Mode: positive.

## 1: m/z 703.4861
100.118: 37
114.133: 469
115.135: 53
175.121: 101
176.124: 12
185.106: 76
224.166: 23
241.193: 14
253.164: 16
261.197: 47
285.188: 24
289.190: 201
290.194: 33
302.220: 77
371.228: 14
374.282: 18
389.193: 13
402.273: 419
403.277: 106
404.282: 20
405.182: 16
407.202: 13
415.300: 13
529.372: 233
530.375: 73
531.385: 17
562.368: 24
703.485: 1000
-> Tentative composition C36H63N8O6+. Confidence 0.67. Retention 3.5 min.
Candidates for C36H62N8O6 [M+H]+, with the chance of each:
- CCC(C)C(C(=O)NC(CCCN=C(N)N)C(=O)O)N(C)C(=O)C(CC(C)C)NC(=O)C(Cc1ccccc1)NC(=O)C(CC(C)C)N(C)C (0.17)
- none of these (0.83)
Annotated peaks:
- 703.485: precursor
- 529.372: C25H49N6O6+
- 402.273: C18H36N5O5+
- 302.220: C13H28N5O3+
- 261.197: C16H25N2O+
- 224.166: C13H22NO2+
- 175.121: C6H15N4O2+

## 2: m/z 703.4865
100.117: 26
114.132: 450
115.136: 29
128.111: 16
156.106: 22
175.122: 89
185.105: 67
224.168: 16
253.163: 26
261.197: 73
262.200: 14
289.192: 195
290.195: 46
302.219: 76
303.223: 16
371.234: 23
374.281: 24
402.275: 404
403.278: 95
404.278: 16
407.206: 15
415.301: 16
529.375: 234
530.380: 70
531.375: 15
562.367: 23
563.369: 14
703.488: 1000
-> Tentative composition C36H63N8O6+. Confidence 0.67. Retention 3.6 min.
Candidates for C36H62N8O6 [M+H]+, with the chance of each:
- CCC(C)C(C(=O)NC(CCCN=C(N)N)C(=O)O)N(C)C(=O)C(CC(C)C)NC(=O)C(Cc1ccccc1)NC(=O)C(CC(C)C)N(C)C (0.17)
- none of these (0.83)
Annotated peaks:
- 703.488: precursor
- 374.281: C22H36N3O2+
- 261.197: C16H25N2O+
- 253.163: C7H21N6O4+
- 185.105: C7H13N4O2+

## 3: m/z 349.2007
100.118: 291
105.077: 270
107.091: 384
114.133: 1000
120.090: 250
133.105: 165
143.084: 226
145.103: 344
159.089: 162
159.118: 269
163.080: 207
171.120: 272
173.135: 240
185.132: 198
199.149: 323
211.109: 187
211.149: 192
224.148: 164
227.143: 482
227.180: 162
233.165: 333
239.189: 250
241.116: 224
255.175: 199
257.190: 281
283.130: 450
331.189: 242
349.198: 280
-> C20H29O5+; most likely C20H28O5 as [M+H]+. No structure assigned. Much of the strong signal is not assigned to this ion. Retention 3.7 min.

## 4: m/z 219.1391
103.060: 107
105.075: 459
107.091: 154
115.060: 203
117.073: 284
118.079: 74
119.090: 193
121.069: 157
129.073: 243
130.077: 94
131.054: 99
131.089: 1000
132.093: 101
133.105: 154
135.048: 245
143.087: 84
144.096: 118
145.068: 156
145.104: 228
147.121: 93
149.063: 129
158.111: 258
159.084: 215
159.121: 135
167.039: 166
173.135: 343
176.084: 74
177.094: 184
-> C14H19O2+; most likely C14H18O2 as [M+H]+. No structure assigned. Much of the strong signal is not assigned to this ion. Retention 3.9 min.

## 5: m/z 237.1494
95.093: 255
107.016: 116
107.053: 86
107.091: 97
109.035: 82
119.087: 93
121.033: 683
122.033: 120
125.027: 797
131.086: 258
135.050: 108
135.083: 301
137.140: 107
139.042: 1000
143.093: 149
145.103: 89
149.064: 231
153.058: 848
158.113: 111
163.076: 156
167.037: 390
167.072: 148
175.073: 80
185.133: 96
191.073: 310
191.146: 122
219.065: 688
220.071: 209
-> Ion formula C14H21O3+; adduct and structure open. A better scan would help confirm this. Much of the strong signal is not assigned to this ion. Retention 3.9 min.

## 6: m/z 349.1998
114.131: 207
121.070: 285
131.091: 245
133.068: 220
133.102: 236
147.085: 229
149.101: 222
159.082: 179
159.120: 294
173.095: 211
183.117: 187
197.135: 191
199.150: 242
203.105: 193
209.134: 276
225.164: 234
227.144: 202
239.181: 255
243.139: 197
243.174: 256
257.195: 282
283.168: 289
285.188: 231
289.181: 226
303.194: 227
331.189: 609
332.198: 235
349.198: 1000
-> Losses from the precursor: C2H4O2 to 289.181. By mass alone: 133.102 C10H13+. Retention 3.9 min.

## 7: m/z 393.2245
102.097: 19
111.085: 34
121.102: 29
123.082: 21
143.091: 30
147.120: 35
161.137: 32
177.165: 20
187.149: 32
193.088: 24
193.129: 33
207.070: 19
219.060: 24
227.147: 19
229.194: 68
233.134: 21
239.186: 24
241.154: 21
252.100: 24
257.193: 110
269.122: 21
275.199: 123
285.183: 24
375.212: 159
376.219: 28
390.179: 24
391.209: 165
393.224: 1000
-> Tentative composition C20H34NaO6+. A better scan would help confirm this. Retention 4.1 min.

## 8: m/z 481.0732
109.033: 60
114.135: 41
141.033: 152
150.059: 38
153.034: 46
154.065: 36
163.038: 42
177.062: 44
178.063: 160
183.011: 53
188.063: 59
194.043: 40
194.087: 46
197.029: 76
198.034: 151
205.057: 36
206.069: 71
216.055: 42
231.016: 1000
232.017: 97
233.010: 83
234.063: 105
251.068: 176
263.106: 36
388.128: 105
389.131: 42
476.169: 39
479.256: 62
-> C20H21N2O8S2+; most likely C20H20N2O8S2 as [M+H]+. No structure assigned. Confidence 0.80. Retention 4.1 min.
Candidates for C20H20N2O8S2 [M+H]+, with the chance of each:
- Gliovirin, COc1ccc(C2SSC34CC56OC5C=CC(O)C6ON3C(=O)C2NC4=O)c(O)c1OC (0.18)
- COc1ccc(C2SC3NC(=O)C4(CC56OC5C=CC(O)C6ON4C3=O)S2)c(O)c1OC (0.06)
- none of these (0.76)
Annotated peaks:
- 388.128: C19H20N2O7+•
- 197.029: C5H9O8+
- 183.011: C8H7O3S+
- 178.063: C10H10O3+•
- 141.033: C2H9N2O3S+
- 109.033: C3H9O2S+

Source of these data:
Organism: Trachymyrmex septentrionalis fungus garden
Acquired on: maXis
This injection: material: fungus garden; treatment: Trichoderma sp. JKS1884; time: day 4; extract: dichloromethane:methanol 2:1
Title: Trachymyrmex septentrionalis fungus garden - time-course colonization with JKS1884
